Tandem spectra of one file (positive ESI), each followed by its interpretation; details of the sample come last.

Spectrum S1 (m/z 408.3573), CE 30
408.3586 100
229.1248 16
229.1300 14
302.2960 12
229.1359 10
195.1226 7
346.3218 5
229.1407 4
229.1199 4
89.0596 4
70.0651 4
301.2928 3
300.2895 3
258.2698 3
By mass alone: 89.0596 C4H9O2+, 70.0651 C4H8N+. Formula: undetermined. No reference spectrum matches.

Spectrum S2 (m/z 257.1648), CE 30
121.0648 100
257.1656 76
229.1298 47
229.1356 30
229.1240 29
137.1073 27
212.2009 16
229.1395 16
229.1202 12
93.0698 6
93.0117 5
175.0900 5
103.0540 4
C16H21N2O+; most likely C16H20N2O as [M+H]+. No structure assigned.

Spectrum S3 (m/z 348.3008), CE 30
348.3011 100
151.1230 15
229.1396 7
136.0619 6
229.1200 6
Tentative composition C21H38N3O+.
